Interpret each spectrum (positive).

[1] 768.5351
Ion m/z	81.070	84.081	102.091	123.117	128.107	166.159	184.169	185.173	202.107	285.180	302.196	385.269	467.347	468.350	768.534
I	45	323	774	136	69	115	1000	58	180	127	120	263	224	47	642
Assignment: Small ions: 166.159 C11H20N+, 128.107 C7H14NO+, 123.117 C9H15+, 102.091 C5H12NO+, 84.081 C5H10N+. tR 2.5 min.

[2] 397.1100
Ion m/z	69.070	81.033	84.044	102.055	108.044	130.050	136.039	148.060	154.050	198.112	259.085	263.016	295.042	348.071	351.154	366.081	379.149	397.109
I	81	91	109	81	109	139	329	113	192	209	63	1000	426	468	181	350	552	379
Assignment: Small ions: 154.050 C7H8NO3+, 148.060 C5H10NO4+, 130.050 C5H8NO3+, 108.044 C6H6NO+, 102.055 C4H8NO2+, 84.044 C4H6NO+, 81.033 C5H5O+, 69.070 C5H9+. tR 2.6 min.

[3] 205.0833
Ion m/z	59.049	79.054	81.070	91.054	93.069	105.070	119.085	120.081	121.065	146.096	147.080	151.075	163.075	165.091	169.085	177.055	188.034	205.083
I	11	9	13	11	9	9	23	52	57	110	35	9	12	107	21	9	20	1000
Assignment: Small ions: 165.091 C10H13O2+, 121.065 C8H9O+, 119.085 C9H11+, 105.070 C8H9+, 93.069 C7H9+, 91.054 C7H7+, 81.070 C6H9+, 79.054 C6H7+, 59.049 C3H7O+. tR 2.5 min.

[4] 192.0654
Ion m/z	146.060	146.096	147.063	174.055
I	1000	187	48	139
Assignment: [M+H]+ of C10H9NO3, probably (2-oxo-2,3-dihydro-1H-indol-3-yl)acetic acid, O=C(O)CC1C(O)=Nc2ccccc21. Class: Indoles and derivatives. tR 2.5 min.
Chance of each structure for C10H9NO3 [M+H]+: (2-oxo-2,3-dihydro-1H-indol-3-yl)acetic acid, O=C(O)CC1C(O)=Nc2ccccc21: 0.76; 4-hydroxy-1,2-dihydroquinoline-2-carboxylic acid, O=C(O)C1C=C(O)c2ccccc2N1: 0.03; other: 0.21
Peak assignments: m/z 146.060 C9H8NO+ (CH2O2 lost); m/z 174.055 C10H8NO2+ (H2O lost)

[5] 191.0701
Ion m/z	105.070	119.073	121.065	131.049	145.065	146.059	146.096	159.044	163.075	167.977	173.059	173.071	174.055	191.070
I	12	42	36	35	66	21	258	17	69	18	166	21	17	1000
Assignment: Composition C11H11O3+; not identified further. May be an in-source fragment. tR 2.3 min.
Peak assignments: m/z 105.070 C8H9+ (C3H2O3 lost); m/z 121.065 C8H9O+ (C3H2O2 lost); m/z 131.049 C9H7O+ (C2H4O2 lost); m/z 145.065 C10H9O+ (CH2O2 lost); m/z 159.044 C10H7O2+ (CH4O lost); m/z 163.075 C10H11O2+ (CO lost); m/z 173.059 C11H9O2+ (H2O lost); m/z 191.070 precursor

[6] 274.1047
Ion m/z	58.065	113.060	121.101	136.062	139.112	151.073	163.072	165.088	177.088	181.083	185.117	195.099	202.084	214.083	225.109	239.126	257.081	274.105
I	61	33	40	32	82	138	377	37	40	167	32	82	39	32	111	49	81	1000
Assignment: Ion C13H17NNaO4+, likely [M+Na]+ of C13H17NO4; structure open. tR 2.5 min.
Peak assignments: m/z 58.065 C3H8N+; m/z 113.060 C6H9O2+ (C7H8NNaO2 lost); m/z 139.112 C9H15O+ (C4H2NNaO3 lost); m/z 151.073 C7H12NaO2+ (C6H5NO2 lost); m/z 163.072 C8H12NaO2+ (C5H5NO2 lost); m/z 165.088 C8H14NaO2+ (C5H3NO2 lost); m/z 177.088 C9H14NaO2+ (C4H3NO2 lost); m/z 181.083 C8H14NaO3+ (C5H3NO lost); m/z 202.084 C10H13NNaO2+ (C3H4O2 lost); m/z 214.083 C11H13NNaO2+ (C2H4O2 lost); m/z 274.105 precursor

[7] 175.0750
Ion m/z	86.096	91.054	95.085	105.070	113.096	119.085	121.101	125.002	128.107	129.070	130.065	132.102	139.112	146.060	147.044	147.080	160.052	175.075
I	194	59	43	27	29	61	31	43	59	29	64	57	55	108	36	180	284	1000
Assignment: Neutral losses: CO to 147.080, C2H4 to 147.044, CH2O2 to 129.070. Small ions: 130.065 C9H8N+, 129.070 C10H9+, 128.107 C7H14NO+, 119.085 C9H11+, 113.096 C7H13O+, 105.070 C8H9+, 95.085 C7H11+, 91.054 C7H7+, 86.096 C5H12N+. tR 2.6 min.

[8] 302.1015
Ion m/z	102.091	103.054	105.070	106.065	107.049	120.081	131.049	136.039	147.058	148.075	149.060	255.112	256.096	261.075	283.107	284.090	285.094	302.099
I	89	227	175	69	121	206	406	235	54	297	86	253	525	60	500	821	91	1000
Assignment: Neutral losses: CH2O2 to 256.096. Small ions: 120.081 C8H10N+, 107.049 C7H7O+, 106.065 C7H8N+, 105.070 C8H9+, 103.054 C8H7+, 102.091 C5H12NO+. tR 2.6 min.

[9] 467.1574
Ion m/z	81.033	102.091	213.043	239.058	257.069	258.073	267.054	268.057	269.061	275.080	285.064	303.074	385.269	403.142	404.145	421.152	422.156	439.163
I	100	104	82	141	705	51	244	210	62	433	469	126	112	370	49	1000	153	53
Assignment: Neutral losses: CH2O2 to 421.152, CH2O2 + H2O to 403.142. Small ions: 102.091 C5H12NO+, 81.033 C5H5O+. tR 2.3 min.

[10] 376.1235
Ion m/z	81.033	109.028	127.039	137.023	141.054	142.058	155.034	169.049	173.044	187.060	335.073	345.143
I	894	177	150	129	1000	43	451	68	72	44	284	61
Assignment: Ion C15H22NO10+, likely [M+NH4]+ of C15H18O10; structure open. tR 2.5 min.
Peak assignments: m/z 81.033 C5H5O+; m/z 109.028 C6H5O2+; m/z 127.039 C6H7O3+; m/z 137.023 C7H5O3+; m/z 141.054 C7H9O3+; m/z 155.034 C7H7O4+; m/z 169.049 C8H9O4+; m/z 173.044 C7H9O5+; m/z 187.060 C8H11O5+ (C7H11NO5 lost)

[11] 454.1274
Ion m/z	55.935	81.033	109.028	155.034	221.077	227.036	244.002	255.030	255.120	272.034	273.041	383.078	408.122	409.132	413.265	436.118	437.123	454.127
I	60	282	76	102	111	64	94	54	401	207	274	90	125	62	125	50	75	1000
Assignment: Probably not a sample metabolite as such: iron adduct ion, FeC18H28N3O7+. This scan alone may not settle the call. tR 2.4 min.

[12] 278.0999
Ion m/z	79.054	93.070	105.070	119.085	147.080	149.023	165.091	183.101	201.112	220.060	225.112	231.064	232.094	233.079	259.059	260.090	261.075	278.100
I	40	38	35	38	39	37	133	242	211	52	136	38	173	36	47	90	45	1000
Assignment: Tentative composition C12H17NNaO5+. tR 2.5 min.
Peak assignments: m/z 79.054 C6H7+ (C6H10NNaO5 lost); m/z 93.070 C7H9+ (C5H8NNaO5 lost); m/z 105.070 C8H9+ (C4H8NNaO5 lost); m/z 119.085 C9H11+ (C3H6NNaO5 lost); m/z 147.080 C10H11O+ (C2H6NNaO4 lost); m/z 149.023 C8H5O3+ (C4H12NNaO2 lost); m/z 165.091 C10H13O2+ (C2H4NNaO3 lost); m/z 183.101 C10H15O3+ (C2H2NNaO2 lost); m/z 201.112 C10H17O4+ (C2NNaO lost); m/z 225.112 C12H17O4+ (NNaO lost); m/z 232.094 C11H15NNaO3+ (CH2O2 lost); m/z 233.079 C11H14NaO4+ (CH3NO lost); m/z 260.090 C12H15NNaO4+ (H2O lost); m/z 278.100 precursor

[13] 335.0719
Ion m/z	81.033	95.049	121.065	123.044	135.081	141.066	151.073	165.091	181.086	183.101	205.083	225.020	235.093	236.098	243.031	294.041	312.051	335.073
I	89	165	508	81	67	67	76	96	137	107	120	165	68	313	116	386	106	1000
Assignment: Small ions: 141.066 C6H9N2O2+, 135.081 C9H11O+, 123.044 C7H7O2+, 121.065 C8H9O+, 95.049 C6H7O+, 81.033 C5H5O+. tR 2.4 min.

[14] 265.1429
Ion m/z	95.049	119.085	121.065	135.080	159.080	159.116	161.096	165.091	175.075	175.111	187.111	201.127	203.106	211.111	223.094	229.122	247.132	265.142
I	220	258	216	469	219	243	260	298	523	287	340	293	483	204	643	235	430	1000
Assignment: Ion C15H21O4+, likely [M+H]+ of C15H20O4; structure open. tR 2.5 min.
Peak assignments: m/z 95.049 C6H7O+ (C9H14O3 lost); m/z 119.085 C9H11+ (C6H10O4 lost); m/z 121.065 C8H9O+ (C7H12O3 lost); m/z 135.080 C9H11O+ (C6H10O3 lost); m/z 159.080 C11H11O+ (C4H10O3 lost); m/z 159.116 C12H15+ (C3H6O4 lost); m/z 161.096 C11H13O+ (C4H8O3 lost); m/z 165.091 C10H13O2+ (C5H8O2 lost); m/z 175.075 C11H11O2+ (C4H10O2 lost); m/z 175.111 C12H15O+ (C3H6O3 lost); m/z 187.111 C13H15O+ (C2H6O3 lost); m/z 201.127 C14H17O+ (CH2O2 + H2O lost); m/z 203.106 C13H15O2+ (C2H6O2 lost); m/z 211.111 C15H15O+ (3 H2O lost); m/z 229.122 C15H17O2+ (2 H2O lost); m/z 247.132 C15H19O3+ (H2O lost); m/z 265.142 precursor

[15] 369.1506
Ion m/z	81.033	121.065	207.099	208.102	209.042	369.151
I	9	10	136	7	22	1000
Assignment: Tentative composition C16H26NaO8+. This scan alone may not settle the call. tR 2.4 min.
Peak assignments: m/z 81.033 C5H5O+; m/z 121.065 C8H9O+; m/z 207.099 C10H16NaO3+ (C6H10O5 lost); m/z 209.042 C8H10NaO5+ (C8H16O3 lost); m/z 369.151 precursor

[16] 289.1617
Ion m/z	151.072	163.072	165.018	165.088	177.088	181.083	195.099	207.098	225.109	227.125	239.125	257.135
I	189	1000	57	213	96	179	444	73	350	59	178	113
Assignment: Tentative composition C10H21N6O4+. tR 2.5 min.

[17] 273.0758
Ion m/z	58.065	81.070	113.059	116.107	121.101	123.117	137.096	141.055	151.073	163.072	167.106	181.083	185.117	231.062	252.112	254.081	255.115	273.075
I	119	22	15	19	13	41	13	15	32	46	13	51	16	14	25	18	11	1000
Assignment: Tentative composition C15H13O5+. This scan alone may not settle the call. tR 2.5 min.

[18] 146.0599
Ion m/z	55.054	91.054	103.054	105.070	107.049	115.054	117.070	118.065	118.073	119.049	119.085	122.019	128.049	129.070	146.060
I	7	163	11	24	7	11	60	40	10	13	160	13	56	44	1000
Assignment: Composition C9H8NO+; not identified further. This scan alone may not settle the call. tR 2.5 min.

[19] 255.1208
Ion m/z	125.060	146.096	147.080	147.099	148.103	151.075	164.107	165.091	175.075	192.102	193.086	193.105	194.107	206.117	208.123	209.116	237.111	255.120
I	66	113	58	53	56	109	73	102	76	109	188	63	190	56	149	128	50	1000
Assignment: Neutral losses: H2O to 237.111, CH2O2 to 209.116. Small ions: 165.091 C10H13O2+, 164.107 C10H14NO+, 151.075 C9H11O2+, 146.096 C10H12N+, 125.060 C7H9O2+. tR 2.3 min.

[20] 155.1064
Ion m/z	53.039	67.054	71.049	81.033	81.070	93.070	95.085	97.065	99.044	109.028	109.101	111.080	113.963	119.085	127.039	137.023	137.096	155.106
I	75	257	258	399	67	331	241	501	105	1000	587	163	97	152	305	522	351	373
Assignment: Ion C9H15O2+, likely [M+H]+ of C9H14O2; structure open. tR 2.6 min.
Peak assignments: m/z 53.039 C4H5+ (C5H10O2 lost); m/z 67.054 C5H7+ (C4H8O2 lost); m/z 71.049 C4H7O+ (C5H8O lost); m/z 81.033 C5H5O+ (C4H10O lost); m/z 81.070 C6H9+ (C3H6O2 lost); m/z 93.070 C7H9+ (C2H6O2 lost); m/z 95.085 C7H11+ (C2H4O2 lost); m/z 97.065 C6H9O+ (C3H6O lost); m/z 99.044 C5H7O2+ (C4H8 lost); m/z 109.101 C8H13+ (CH2O2 lost); m/z 111.080 C7H11O+ (C2H4O lost); m/z 119.085 C9H11+ (2 H2O lost); m/z 137.096 C9H13O+ (H2O lost); m/z 155.106 precursor

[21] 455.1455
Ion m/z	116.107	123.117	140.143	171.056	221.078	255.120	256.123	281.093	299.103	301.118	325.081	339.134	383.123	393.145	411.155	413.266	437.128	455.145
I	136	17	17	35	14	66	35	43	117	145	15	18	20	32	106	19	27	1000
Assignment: Ion C18H28N2NaO8S+, likely [M+Na]+ of C18H28N2O8S; structure open. tR 2.6 min.
Peak assignments: m/z 116.107 C6H14NO+; m/z 123.117 C9H15+; m/z 140.143 C9H18N+; m/z 221.078 C10H14NaO4+; m/z 256.123 C12H20N2O2S+•; m/z 325.081 C12H18N2NaO5S+ (C6H10O3 lost); m/z 339.134 C14H24N2NaO4S+ (C4H4O4 lost); m/z 393.145 C17H26N2NaO5S+ (CH2O3 lost); m/z 411.155 C17H28N2NaO6S+ (CO2 lost); m/z 455.145 precursor

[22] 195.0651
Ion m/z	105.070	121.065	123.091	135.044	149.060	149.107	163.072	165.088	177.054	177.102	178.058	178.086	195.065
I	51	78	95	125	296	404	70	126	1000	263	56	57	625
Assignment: Ion C10H11O4+, likely [M+H]+ of C10H10O4; structure open. tR 2.6 min.
Peak assignments: m/z 105.070 C8H9+ (C2H2O4 lost); m/z 121.065 C8H9O+ (C2H2O3 lost); m/z 135.044 C8H7O2+ (C2H4O2 lost); m/z 149.060 C9H9O2+ (CH2O2 lost); m/z 177.054 C10H9O3+ (H2O lost); m/z 195.065 precursor

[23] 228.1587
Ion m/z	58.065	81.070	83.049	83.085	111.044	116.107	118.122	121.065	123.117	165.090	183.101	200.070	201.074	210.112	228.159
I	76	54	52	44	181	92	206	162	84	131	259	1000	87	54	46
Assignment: Composition C12H22NO3+; not identified further. tR 2.4 min.

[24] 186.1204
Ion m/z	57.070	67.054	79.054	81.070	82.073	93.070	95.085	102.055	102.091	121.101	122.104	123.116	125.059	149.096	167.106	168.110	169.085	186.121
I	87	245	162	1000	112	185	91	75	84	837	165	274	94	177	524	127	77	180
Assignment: Ion C10H17O3+, likely [M+H]+ of C10H16O3; structure open. The selected precursor is its M+1 isotope peak. tR 2.5 min.

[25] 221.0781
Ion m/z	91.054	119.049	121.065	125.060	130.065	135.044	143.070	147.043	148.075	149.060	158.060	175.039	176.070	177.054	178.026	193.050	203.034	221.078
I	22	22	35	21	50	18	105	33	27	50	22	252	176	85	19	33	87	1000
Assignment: Composition C10H14NaO4+; not identified further. This scan alone may not settle the call. tR 2.3 min.

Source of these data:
Organism: Alternaria
Mass spectrometer: Q Exactive
Sample: material: fungal culture extract; method: C18 reverse phase, positive ESI, Q Exactive; time: 3 weeks; extract: ethyl acetate
Study: Chemical and Genetic Fungal Diversity
